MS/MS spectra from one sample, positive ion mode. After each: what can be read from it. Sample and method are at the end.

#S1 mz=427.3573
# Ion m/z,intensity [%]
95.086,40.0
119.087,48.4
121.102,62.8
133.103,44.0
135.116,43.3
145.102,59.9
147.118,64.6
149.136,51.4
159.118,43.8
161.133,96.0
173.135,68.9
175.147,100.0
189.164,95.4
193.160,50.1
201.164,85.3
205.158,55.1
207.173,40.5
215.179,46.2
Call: Composition C29H47O2+; not identified further. Estimated probability 1.00. Retention time: 7.0 min.
Fragment ions: 215.179: C16H23+; 201.164: C15H21+; 193.160: C13H21O+; 161.133: C12H17+; 159.118: C12H15+; 147.118: C11H15+; 145.102: C11H13+; 121.102: C9H13+; 119.087: C9H11+; 95.086: C7H11+

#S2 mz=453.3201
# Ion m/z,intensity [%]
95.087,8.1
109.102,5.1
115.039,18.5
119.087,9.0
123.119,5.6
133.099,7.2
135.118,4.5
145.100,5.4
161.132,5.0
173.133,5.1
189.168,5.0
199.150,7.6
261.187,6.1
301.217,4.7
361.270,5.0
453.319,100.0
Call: Likely formula C24H46O6 ([M+Na]+, ion C24H46NaO6+). A better scan would help confirm this. Estimated probability 0.86. Retention time: 7.3 min.
Fragment ions: 453.319: precursor; 199.150: C15H19+; 173.133: C13H17+; 135.118: C10H15+; 119.087: C9H11+; 115.039: C5H7O3+; 109.102: C8H13+; 95.087: C7H11+

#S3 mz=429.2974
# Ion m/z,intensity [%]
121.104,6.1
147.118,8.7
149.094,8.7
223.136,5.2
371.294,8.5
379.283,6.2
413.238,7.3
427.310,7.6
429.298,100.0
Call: Best ion formula, uncertain: C25H42NaO4+. A better scan would help confirm this. Estimated probability 0.62. Retention time: 7.3 min.
Fragment ions: 429.298: precursor; 379.283: C21H40NaO4+ (loss of C4H2); 371.294: C23H40NaO2+ (loss of C2H2O2); 149.094: C8H14NaO+; 147.118: C11H15+

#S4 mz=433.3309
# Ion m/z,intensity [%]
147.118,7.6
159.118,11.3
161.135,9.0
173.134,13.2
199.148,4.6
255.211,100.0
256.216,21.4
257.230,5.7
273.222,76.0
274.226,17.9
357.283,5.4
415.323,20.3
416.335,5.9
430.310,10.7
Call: [M+H]+ of C27H44O4; a weak lead is Barbourgenin, CC1C2C(CC3C4CCC5CC(O)CCC5(C)C4CCC32C)OC12CCC(CO)CO2 or something close to it. Estimated probability 0.50. Retention time: 7.4 min.
Fragment ions: 415.323: C27H43O3+ (loss of H2O); 357.283: C24H37O2+ (loss of C3H8O2); 273.222: C19H29O+; 255.211: C19H27+; 173.134: C13H17+; 159.118: C12H15+; 147.118: C11H15+

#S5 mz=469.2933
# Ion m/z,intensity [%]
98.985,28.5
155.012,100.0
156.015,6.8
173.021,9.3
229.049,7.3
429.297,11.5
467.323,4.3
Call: Tentatively the lipid LPG O-16:1 (C22H45O8P, [M+H]+). Estimated probability 0.69. Retention time: 7.4 min.
Fragment ions: 229.049: C6H14O7P+; 155.012: C3H8O5P+; 98.985: H4O4P+

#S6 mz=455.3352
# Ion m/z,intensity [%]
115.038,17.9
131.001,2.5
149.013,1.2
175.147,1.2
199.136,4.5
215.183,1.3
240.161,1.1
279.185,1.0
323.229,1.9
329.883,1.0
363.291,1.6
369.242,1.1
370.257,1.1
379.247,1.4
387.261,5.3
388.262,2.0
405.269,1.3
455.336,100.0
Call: Likely formula C24H48O6 ([M+Na]+, ion C24H48NaO6+). A better scan would help confirm this. Estimated probability 0.80. Retention time: 7.6 min.
Fragment ions: 455.336: precursor; 115.038: C3H8NaO3+

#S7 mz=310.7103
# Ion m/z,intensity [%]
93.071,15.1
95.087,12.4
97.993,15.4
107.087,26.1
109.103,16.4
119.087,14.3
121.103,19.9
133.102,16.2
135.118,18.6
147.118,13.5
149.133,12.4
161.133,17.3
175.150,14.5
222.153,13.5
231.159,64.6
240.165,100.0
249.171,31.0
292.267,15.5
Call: By mass alone: 109.103 C8H13+, 95.087 C7H11+, 93.071 C7H9+. Retention time: 7.6 min.

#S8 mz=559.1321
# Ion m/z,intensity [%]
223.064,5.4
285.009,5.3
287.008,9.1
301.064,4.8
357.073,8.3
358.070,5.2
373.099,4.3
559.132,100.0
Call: Reads as siloxane background ion. A better scan would help confirm this. Estimated probability 0.93. Retention time: 8.7 min.

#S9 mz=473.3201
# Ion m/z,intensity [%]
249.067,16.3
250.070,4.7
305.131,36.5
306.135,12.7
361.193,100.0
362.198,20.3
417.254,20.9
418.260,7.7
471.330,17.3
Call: Likely formula C29H45O3P ([M+H]+, ion C29H46O3P+). Class: Benzene and substituted derivatives. A better scan would help confirm this. Estimated probability 0.76. Retention time: 9.5 min.
Fragment ions: 361.193: C21H30O3P+; 305.131: C17H22O3P+
Chance of each structure for C29H45O3P [M+H]+: bis(2,4-ditert-butylphenyl) methyl phosphite, COP(Oc1ccc(C(C)(C)C)cc1C(C)(C)C)Oc1ccc(C(C)(C)C)cc1C(C)(C)C, p=0.21; CC(C)(C)c1ccc(OP(C)(=O)Oc2ccc(C(C)(C)C)cc2C(C)(C)C)c(C(C)(C)C)c1, p=0.07; Cc1cc(C(C)(C)C)c(OP(O)Oc2ccc(C(C)(C)C)cc2C(C)(C)C)c(C(C)(C)C)c1, p=0.03; other, p=0.69

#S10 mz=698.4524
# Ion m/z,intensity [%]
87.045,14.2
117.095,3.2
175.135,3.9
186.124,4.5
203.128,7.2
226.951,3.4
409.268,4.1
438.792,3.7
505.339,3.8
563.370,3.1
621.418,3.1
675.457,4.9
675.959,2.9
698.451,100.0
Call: Reads as siloxane background ion. A better scan would help confirm this. Estimated probability 0.93. Retention time: 9.7 min.

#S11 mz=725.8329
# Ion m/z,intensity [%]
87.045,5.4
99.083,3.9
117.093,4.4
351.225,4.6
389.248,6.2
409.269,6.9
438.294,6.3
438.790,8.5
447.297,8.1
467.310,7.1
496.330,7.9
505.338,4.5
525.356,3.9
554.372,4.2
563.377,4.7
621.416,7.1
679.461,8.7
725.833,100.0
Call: By mass alone: 87.045 C4H7O2+. Retention time: 10.2 min.

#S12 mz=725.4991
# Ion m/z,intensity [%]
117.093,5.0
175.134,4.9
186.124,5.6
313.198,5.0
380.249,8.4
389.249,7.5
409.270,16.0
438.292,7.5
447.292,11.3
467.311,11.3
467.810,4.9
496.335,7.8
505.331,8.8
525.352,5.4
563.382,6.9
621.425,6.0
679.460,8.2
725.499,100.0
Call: Precursor loses C2H6O to 679.460. By mass alone: 117.093 C6H13O2+. Retention time: 10.3 min.

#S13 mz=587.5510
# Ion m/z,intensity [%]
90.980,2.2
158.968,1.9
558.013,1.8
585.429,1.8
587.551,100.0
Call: Reads as inorganic or metal-containing ion. A better scan would help confirm this. Estimated probability 0.76. Retention time: 10.4 min.

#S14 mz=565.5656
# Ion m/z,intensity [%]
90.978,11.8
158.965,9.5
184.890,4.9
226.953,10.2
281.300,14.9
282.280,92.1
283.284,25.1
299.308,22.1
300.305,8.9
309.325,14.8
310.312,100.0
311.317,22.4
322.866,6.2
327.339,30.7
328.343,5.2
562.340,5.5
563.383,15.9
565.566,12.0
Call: Formula candidates: C36H73N2O2+ (score 0.11, explains 45%). Retention time: 10.4 min.

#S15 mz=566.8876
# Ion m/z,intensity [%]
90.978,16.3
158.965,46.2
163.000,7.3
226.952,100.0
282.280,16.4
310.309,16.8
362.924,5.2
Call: Reads as inorganic or metal-containing ion. Estimated probability 0.80. Retention time: 11.1 min.

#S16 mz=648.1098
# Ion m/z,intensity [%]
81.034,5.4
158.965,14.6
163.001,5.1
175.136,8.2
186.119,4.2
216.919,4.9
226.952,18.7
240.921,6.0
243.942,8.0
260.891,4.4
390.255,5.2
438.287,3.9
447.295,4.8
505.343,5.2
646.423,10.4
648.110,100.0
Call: Reads as inorganic or metal-containing ion. A better scan would help confirm this. Estimated probability 0.78. Retention time: 11.2 min.

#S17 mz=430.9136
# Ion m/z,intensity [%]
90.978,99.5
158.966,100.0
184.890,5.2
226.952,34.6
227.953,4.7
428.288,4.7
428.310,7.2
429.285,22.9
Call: Probably not a sample metabolite as such: salt cluster ion, C6H6O12Na7+. Estimated probability 0.84. Retention time: 11.3 min.

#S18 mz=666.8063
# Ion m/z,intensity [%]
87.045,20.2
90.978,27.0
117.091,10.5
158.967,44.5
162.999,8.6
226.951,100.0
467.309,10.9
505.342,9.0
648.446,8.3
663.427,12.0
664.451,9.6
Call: Reads as inorganic or metal-containing ion. Estimated probability 0.80. Retention time: 11.5 min.

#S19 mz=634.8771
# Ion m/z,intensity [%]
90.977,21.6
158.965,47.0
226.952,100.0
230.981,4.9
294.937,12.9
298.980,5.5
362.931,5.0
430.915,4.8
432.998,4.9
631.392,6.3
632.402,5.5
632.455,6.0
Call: Reads as inorganic or metal-containing ion. Estimated probability 0.80. Retention time: 11.5 min.

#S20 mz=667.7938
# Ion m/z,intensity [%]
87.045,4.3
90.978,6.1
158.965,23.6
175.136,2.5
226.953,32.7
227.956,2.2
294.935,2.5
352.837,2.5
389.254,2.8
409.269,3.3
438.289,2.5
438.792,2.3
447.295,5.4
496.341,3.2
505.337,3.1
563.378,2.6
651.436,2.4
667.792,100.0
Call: Reads as inorganic or metal-containing ion. A better scan would help confirm this. Estimated probability 0.73. Retention time: 11.6 min.

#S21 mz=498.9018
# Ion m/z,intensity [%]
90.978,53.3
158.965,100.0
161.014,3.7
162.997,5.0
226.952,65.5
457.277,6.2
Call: Probably not a sample metabolite as such: salt cluster ion, C7H3O10F6Na6+. Estimated probability 0.96. Retention time: 11.6 min.

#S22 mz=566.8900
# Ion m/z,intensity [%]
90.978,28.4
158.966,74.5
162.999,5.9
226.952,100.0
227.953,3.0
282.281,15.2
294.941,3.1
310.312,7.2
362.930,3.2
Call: Reads as inorganic or metal-containing ion. Estimated probability 0.80. Retention time: 11.6 min.

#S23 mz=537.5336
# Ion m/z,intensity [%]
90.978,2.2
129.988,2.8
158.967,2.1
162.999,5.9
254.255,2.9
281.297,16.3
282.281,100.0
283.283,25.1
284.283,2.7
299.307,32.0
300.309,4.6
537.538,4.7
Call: [M+H]+ of C34H68N2O2; a weak lead is N-[2-(hexadecanoylamino)ethyl]hexadecanamide, CCCCCCCCCCCCCCCC(=O)NCCNC(=O)CCCCCCCCCCCCCCC or something close to it. Estimated probability 0.68. Retention time: 11.7 min.
Fragment ions: 537.538: precursor; 299.307: C18H39N2O+; 282.281: C18H36NO+; 281.297: C18H37N2+
Chance of each structure for C34H68N2O2 [M+H]+: N-[2-(hexadecanoylamino)ethyl]hexadecanamide, CCCCCCCCCCCCCCCC(=O)NCCNC(=O)CCCCCCCCCCCCCCC, p=0.68; other, p=0.32

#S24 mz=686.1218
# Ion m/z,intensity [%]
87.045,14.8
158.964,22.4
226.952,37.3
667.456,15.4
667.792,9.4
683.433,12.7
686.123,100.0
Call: Reads as inorganic or metal-containing ion. Estimated probability 0.80. Retention time: 11.8 min.

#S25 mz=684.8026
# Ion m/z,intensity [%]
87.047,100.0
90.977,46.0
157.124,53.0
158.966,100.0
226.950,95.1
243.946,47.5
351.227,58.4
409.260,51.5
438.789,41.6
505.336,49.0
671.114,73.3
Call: Reads as inorganic or metal-containing ion. A better scan would help confirm this. Estimated probability 0.78. Retention time: 11.8 min.

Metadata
Source: Mus musculus
MS platform: maXis
Preparation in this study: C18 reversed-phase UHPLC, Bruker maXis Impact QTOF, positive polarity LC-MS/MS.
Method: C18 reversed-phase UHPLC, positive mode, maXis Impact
Study: SEED - Role of type I and type II natural killer T (NKT) cells in NASH (Non-alcoholic steatohepatitis)
Keywords: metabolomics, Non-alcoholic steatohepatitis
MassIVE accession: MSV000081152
